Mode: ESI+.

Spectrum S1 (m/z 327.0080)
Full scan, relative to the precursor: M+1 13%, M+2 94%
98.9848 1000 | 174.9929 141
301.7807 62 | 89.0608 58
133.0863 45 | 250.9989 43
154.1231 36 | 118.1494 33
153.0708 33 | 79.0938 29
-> Tentative composition C9H19Cl3O4P+. Estimated probability 0.80. Retention time: 300 s. Energy setting: 40.
Possible structures for C9H18Cl3O4P [M+H]+ (probability): Tris(2-chloropropyl) phosphate, CC(Cl)COP(=O)(OCC(C)Cl)OCC(C)Cl (0.19) | Tris(1-chloro-2-propyl)phosphate, CC(CCl)OP(=O)(OC(C)CCl)OC(C)CCl (0.17) | bis(1-chloropropan-2-yl) 2-chloropropyl phosphate, CC(Cl)COP(=O)(OC(C)CCl)OC(C)CCl (0.06) | 1-chloropropan-2-yl bis(2-chloropropyl) phosphate, CC(Cl)COP(=O)(OCC(C)Cl)OC(C)CCl (0.04) | Tris(3-chloropropyl) phosphate, O=P(OCCCCl)(OCCCCl)OCCCCl (0.04) | none of these (0.50)

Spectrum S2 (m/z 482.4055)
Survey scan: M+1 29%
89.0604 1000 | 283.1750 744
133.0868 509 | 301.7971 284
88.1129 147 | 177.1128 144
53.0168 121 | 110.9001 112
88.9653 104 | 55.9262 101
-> Ion C25H56NO7+, likely [M+NH4]+ of C25H52O7; structure open. Class: Organooxygen compounds. A better scan would help confirm this. Estimated probability 0.91. Retention time: 300 s. Energy setting: 40.
Possible structures for C25H52O7 [M+NH4]+ (probability): CCCCCCCCCCCCCOCCOCCOCCOCCOCCOCCO (0.23) | CCCCCCCCCCCC(C)OCCOCCOCCOCCOCCOCCO (in silico) (0.05) | none of these (0.72)

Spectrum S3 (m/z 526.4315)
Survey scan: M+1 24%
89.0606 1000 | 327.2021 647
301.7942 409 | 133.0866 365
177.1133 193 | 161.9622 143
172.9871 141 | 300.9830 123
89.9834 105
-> Ion C27H60NO8+, likely [M+NH4]+ of C27H56O8; structure open. Class: Organooxygen compounds. Estimated probability 0.87. Retention time: 302 s. Energy setting: 40.
Possible structures for C27H56O8 [M+NH4]+ (probability): CCCCCCCCCCCCCOCCOCCOCCOCCOCCOCCOCCO (0.26) | CCCCCCCCCCCC(C)OCCOCCOCCOCCOCCOCCOCCO (in silico) (0.06) | none of these (0.68)

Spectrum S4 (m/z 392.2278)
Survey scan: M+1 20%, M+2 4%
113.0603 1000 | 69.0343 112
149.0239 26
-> [M+NH4]+ of C18H30O8; a weak lead is C=C(C)C(=O)OCCOCCOCCOCCOCCOC(=O)C(=C)C or something close to it. Estimated probability 0.52. Retention time: 302 s. Energy setting: 40.
Possible structures for C18H30O8 [M+NH4]+ (probability): C=C(C)C(=O)OCCOCCOCCOCCOCCOC(=O)C(=C)C (0.37) | none of these (0.63)
Peak formulas, by exact mass: 69.0343 = C4H5O+ | 113.0603 = C6H9O2+

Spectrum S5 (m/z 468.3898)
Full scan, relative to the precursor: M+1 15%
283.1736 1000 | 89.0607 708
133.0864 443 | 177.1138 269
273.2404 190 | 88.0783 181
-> Ion C24H54NO7+, likely [M+NH4]+ of C24H50O7; structure open. Class: Organooxygen compounds. Estimated probability 0.87. Retention time: 302 s. Energy setting: 40.
Possible structures for C24H50O7 [M+NH4]+ (probability): Hexaethylene glycol monododecyl ether, CCCCCCCCCCCCOCCOCCOCCOCCOCCOCCO (0.09) | CCCCCCCCCCC(C)OCCOCCOCCOCCOCCOCCO (in silico) (0.05) | CCCCCCCC(CCCC)OCCOCCOCCOCCOCCOCCO (0.04) | none of these (0.82)

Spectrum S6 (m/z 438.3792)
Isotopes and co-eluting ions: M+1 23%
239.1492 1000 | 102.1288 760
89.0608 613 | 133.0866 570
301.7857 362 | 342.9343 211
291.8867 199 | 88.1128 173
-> Composition C23H52NO6+; not identified further. Class: Organooxygen compounds. Estimated probability 0.96. Retention time: 303 s. Energy setting: 40.

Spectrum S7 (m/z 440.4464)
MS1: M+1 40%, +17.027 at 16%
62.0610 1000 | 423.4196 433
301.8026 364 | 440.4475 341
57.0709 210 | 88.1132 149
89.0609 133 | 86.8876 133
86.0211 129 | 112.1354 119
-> Tentative composition C28H58NO2+. A better scan would help confirm this. Estimated probability 0.87. Retention time: 303 s. Energy setting: 40.
Possible structures (probability): NAE 26:0, CCCCCCCCCCCCCCCCCCCCCCCCCC(=O)NCCO as [M+H]+ (0.33) | 2,4,6,8-tetramethyltetracos-2-enoic acid, CCCCCCCCCCCCCCCCC(C)CC(C)CC(C)C=C(C)C(=O)O as [M+NH4]+ (0.05) | tetracosyl 2-methylprop-2-enoate, C=C(C)C(=O)OCCCCCCCCCCCCCCCCCCCCCCCC as [M+NH4]+ (0.04) | none of these (0.58)
Peak formulas, by exact mass: 57.0709 = C4H9+ | 62.0610 = C2H8NO+ | 88.1132 = C5H14N+ | 440.4475 = C28H58NO2+ precursor

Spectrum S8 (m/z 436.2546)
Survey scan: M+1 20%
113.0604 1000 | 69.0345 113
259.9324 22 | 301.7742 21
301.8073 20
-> [M+NH4]+ of C20H34O9; best candidate, uncertain: C=C(C)C(=O)OCCOCCOCCOCCOCCOCCOC(=O)C(=C)C. Class: Carboxylic acids and derivatives. Estimated probability 0.68. Retention time: 304 s. Energy setting: 40.
Possible structures for C20H34O9 [M+NH4]+ (probability): C=C(C)C(=O)OCCOCCOCCOCCOCCOCCOC(=O)C(=C)C (0.68) | none of these (0.32)
Peak formulas, by exact mass: 69.0345 = C4H5O+ | 113.0604 = C6H9O2+

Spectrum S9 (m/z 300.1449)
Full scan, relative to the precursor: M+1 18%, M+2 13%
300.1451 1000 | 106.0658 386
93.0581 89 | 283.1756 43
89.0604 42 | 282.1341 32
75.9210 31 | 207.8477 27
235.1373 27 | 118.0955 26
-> Tentative formulas, best first: C14H22NO6+, score 0.65. If right, neutral C14H21NO6, [M+H]+. Assuming C14H22NO6+: main product ions: 106.0658 C7H8N+, 89.0604 C4H9O2+. Retention time: 304 s. Energy setting: 40.

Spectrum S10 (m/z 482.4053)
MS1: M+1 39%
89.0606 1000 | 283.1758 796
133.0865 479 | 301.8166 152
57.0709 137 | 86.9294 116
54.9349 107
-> Ion C25H56NO7+, likely [M+NH4]+ of C25H52O7; structure open. Estimated probability 0.90. Retention time: 304 s. Energy setting: 40.
Possible structures for C25H52O7 [M+NH4]+ (probability): CCCCCCCCCCCCCOCCOCCOCCOCCOCCOCCO (0.28) | CCCCCCCCCCCC(C)OCCOCCOCCOCCOCCOCCO (in silico) (0.06) | none of these (0.66)
Peak formulas, by exact mass: 57.0709 = C4H9+

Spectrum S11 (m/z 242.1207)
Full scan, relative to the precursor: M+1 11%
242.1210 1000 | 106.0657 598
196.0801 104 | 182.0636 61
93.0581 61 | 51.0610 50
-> Tentative composition C12H20NO2S+. The call may need more than this one scan. Estimated probability 0.70. Retention time: 305 s. Energy setting: 40.
Peak formulas, by exact mass: 93.0581 = C6H7N+• | 106.0657 = C7H8N+ | 182.0636 = C9H12NOS+ loss of C3H8O | 196.0801 = C10H14NOS+ loss of C2H6O | 242.1210 = C12H20NO2S+ precursor

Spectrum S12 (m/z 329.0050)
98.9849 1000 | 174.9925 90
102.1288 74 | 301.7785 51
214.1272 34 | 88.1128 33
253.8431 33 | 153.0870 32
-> Tentative composition C9H19Cl3O4P+. The selected precursor is its M+2 isotope peak. Retention time: 305 s. Energy setting: 40.

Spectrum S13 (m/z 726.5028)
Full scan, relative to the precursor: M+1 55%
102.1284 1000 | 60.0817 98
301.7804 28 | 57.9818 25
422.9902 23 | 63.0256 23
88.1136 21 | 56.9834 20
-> Fragments with one fitting formula: 102.1284 C6H16N+. Tentative formulas, best first: C54H64N+, score 0.14. Retention time: 305 s. Energy setting: 40.

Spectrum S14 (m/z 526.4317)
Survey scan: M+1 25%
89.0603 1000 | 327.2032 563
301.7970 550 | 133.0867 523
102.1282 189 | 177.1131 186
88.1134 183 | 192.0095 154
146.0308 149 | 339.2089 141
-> Ion C27H60NO8+, likely [M+NH4]+ of C27H56O8; structure open. Class: Organooxygen compounds. Estimated probability 0.87. Retention time: 306 s. Energy setting: 40.
Possible structures for C27H56O8 [M+NH4]+ (probability): CCCCCCCCCCCCCOCCOCCOCCOCCOCCOCCOCCO (0.26) | CCCCCCCCCCCC(C)OCCOCCOCCOCCOCCOCCOCCO (in silico) (0.06) | none of these (0.68)
Peak formulas, by exact mass: 327.2032 = C14H31O8+

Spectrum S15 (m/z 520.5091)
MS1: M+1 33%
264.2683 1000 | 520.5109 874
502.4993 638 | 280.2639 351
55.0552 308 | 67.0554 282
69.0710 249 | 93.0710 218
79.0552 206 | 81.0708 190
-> Composition C34H66NO2+; not identified further. Estimated probability 0.99. Retention time: 306 s. Energy setting: 40.
Peak formulas, by exact mass: 55.0552 = C4H7+ | 67.0554 = C5H7+ | 69.0710 = C5H9+ | 79.0552 = C6H7+ | 81.0708 = C6H9+ | 93.0710 = C7H9+ | 520.5109 = C34H66NO2+ precursor

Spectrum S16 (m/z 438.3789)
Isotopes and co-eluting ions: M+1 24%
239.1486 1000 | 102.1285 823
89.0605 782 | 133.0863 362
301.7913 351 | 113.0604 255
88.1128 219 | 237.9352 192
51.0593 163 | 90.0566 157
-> Composition C23H52NO6+; not identified further. Class: Organooxygen compounds. Estimated probability 0.96. Retention time: 307 s. Energy setting: 40.
Peak formulas, by exact mass: 113.0604 = C6H9O2+

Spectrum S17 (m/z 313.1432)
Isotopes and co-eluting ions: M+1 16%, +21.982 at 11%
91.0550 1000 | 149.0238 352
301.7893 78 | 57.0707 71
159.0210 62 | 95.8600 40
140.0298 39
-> Likely Benzyl butyl phthalate, CCCCOC(=O)c1ccccc1C(=O)OCc1ccccc1 or a close isomer (C19H20O4, [M+H]+). Class: Benzene and substituted derivatives. Estimated probability 0.81. Retention time: 307 s. Energy setting: 40.
Possible structures for C19H20O4 [M+H]+ (probability): Benzyl butyl phthalate, CCCCOC(=O)c1ccccc1C(=O)OCc1ccccc1 (0.81) | none of these (0.19)
Peak formulas, by exact mass: 57.0707 = C4H9+ | 91.0550 = C7H7+ | 149.0238 = C8H5O3+

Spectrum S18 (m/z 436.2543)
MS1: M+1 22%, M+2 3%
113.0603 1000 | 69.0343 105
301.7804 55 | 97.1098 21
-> [M+NH4]+ of C20H34O9; best candidate, uncertain: C=C(C)C(=O)OCCOCCOCCOCCOCCOCCOC(=O)C(=C)C. Class: Carboxylic acids and derivatives. Estimated probability 0.68. Retention time: 308 s. Energy setting: 40.
Possible structures for C20H34O9 [M+NH4]+ (probability): C=C(C)C(=O)OCCOCCOCCOCCOCCOCCOC(=O)C(=C)C (0.68) | none of these (0.32)
Peak formulas, by exact mass: 69.0343 = C4H5O+ | 113.0603 = C6H9O2+

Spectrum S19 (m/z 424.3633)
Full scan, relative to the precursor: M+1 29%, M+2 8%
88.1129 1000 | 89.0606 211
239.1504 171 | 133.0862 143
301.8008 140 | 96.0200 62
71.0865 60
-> Tentative composition C22H50NO6+. Class: Organooxygen compounds. Estimated probability 0.89. Retention time: 309 s. Energy setting: 40.
Peak formulas, by exact mass: 71.0865 = C5H11+ | 239.1504 = C10H23O6+

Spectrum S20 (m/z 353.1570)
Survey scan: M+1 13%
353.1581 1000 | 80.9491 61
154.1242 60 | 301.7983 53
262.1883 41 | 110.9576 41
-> Composition C16H26NaO7+; not identified further. This ion alone may not settle the call. Retention time: 309 s. Energy setting: 40.

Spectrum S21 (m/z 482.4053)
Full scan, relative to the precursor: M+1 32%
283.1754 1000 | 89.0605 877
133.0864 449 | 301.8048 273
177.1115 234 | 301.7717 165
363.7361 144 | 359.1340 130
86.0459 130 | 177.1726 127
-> Composition C25H56NO7+; not identified further. A better scan would help confirm this. Retention time: 309 s. Energy setting: 40.

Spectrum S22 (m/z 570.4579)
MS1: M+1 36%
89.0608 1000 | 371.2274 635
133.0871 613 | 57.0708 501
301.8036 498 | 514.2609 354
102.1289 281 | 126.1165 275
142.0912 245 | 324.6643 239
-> Composition C29H64NO9+; not identified further. A better scan would help confirm this. Retention time: 309 s. Energy setting: 40.

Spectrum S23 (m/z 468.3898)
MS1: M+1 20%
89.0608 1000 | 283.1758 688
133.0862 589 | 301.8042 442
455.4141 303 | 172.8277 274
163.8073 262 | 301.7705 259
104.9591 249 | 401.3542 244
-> Tentative composition C24H54NO7+. Retention time: 309 s. Energy setting: 40.

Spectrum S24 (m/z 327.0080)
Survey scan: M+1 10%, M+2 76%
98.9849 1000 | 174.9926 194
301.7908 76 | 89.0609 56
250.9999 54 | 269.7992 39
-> Tentative composition C9H19Cl3O4P+. Retention time: 311 s. Energy setting: 40.

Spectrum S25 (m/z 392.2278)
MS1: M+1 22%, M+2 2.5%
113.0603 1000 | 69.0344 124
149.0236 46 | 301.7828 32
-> [M+NH4]+ of C18H30O8; best candidate, uncertain: C=C(C)C(=O)OCCOCCOCCOCCOCCOC(=O)C(=C)C. Estimated probability 0.68. Retention time: 311 s. Energy setting: 40.
Possible structures for C18H30O8 [M+NH4]+ (probability): C=C(C)C(=O)OCCOCCOCCOCCOCCOC(=O)C(=C)C (0.68) | none of these (0.32)
Peak formulas, by exact mass: 69.0344 = C4H5O+ | 113.0603 = C6H9O2+ | 149.0236 = C8H5O3+

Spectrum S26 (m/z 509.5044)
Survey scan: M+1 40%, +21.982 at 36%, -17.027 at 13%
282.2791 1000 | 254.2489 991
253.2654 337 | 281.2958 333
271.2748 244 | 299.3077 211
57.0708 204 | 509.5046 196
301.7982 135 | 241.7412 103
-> Ion C32H65N2O2+, likely [M+H]+ of C32H64N2O2; structure open. Class: Fatty Acyls. Estimated probability 0.90. Retention time: 311 s. Energy setting: 40.
Possible structures for C32H64N2O2 [M+H]+ (probability): N-[2-(tetradecanoylamino)ethyl]hexadecanamide, CCCCCCCCCCCCCCCC(=O)NCCNC(=O)CCCCCCCCCCCCC (0.50) | none of these (0.50)
Peak formulas, by exact mass: 57.0708 = C4H9+ | 253.2654 = C16H33N2+ | 254.2489 = C16H32NO+ | 299.3077 = C18H39N2O+ | 509.5046 = C32H65N2O2+ precursor

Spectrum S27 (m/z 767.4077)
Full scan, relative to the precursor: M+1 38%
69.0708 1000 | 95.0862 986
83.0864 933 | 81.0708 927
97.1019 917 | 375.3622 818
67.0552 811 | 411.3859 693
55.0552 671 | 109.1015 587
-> Fragments with one fitting formula: 109.1015 C8H13+, 97.1019 C7H13+, 95.0862 C7H11+, 83.0864 C6H11+, 81.0708 C6H9+, 69.0708 C5H9+. Retention time: 312 s. Energy setting: 40.

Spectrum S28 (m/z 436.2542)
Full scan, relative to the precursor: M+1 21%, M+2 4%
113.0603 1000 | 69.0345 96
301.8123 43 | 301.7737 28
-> [M+NH4]+ of C20H34O9; best candidate, uncertain: C=C(C)C(=O)OCCOCCOCCOCCOCCOCCOC(=O)C(=C)C. Class: Carboxylic acids and derivatives. Estimated probability 0.68. Retention time: 312 s. Energy setting: 40.
Possible structures for C20H34O9 [M+NH4]+ (probability): C=C(C)C(=O)OCCOCCOCCOCCOCCOCCOC(=O)C(=C)C (0.68) | none of these (0.32)
Peak formulas, by exact mass: 69.0345 = C4H5O+ | 113.0603 = C6H9O2+

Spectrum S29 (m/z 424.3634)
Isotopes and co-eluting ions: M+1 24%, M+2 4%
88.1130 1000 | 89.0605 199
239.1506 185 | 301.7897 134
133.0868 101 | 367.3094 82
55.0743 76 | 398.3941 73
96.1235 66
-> Tentative composition C22H50NO6+. Estimated probability 0.86. Retention time: 313 s. Energy setting: 40.
Peak formulas, by exact mass: 239.1506 = C10H23O6+

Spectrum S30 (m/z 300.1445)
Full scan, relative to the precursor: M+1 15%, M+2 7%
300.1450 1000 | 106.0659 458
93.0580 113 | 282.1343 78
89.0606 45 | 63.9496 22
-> Tentative formulas, best first: C14H22NO6+, score 0.90. If right, neutral C14H21NO6, [M+H]+. Assuming C14H22NO6+: fragment formulas: 106.0659 C7H8N+, 89.0606 C4H9O2+. Retention time: 313 s. Energy setting: 40.

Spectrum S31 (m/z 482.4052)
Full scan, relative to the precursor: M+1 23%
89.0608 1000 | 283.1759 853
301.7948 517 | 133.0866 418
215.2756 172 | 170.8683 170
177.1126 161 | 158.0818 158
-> Ion C25H56NO7+, likely [M+NH4]+ of C25H52O7; structure open. Class: Organooxygen compounds. Estimated probability 0.89. Retention time: 314 s. Energy setting: 40.
Possible structures for C25H52O7 [M+NH4]+ (probability): CCCCCCCCCCCCCOCCOCCOCCOCCOCCOCCO (0.28) | CCCCCCCCCCCC(C)OCCOCCOCCOCCOCCOCCO (in silico) (0.06) | none of these (0.66)
Peak formulas, by exact mass: 158.0818 = C7H12NO3+

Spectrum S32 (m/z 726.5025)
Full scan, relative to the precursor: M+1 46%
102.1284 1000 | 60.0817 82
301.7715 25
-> Fragments with one fitting formula: 102.1284 C6H16N+. Tentative formulas, best first: C54H64N+, score 0.08. Retention time: 314 s. Energy setting: 40.

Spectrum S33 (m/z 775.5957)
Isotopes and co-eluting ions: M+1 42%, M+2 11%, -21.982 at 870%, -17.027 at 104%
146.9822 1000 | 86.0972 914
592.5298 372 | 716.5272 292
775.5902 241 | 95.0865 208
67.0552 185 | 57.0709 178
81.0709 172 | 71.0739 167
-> Composition C42H84N2O8P+; not identified further. This ion alone may not settle the call. Estimated probability 0.98. Retention time: 314 s. Energy setting: 40.
Peak formulas, by exact mass: 57.0709 = C4H9+ | 67.0552 = C5H7+ | 81.0709 = C6H9+ | 86.0972 = C5H12N+ | 95.0865 = C7H11+ | 716.5272 = C39H75NO8P+ loss of C3H9N

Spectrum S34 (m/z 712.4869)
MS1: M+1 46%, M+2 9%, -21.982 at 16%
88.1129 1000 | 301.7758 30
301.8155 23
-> Likely the lipid PC 29:1 (C37H72NO8P, [M+Na]+). This ion alone may not settle the call. Estimated probability 0.71. Retention time: 315 s. Energy setting: 40.
Peak formulas, by exact mass: 88.1129 = C5H14N+

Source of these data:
Mass spectrometer: Thermo Q Exactive HF hybrid Orbitrap
This injection: run type: blank
Study: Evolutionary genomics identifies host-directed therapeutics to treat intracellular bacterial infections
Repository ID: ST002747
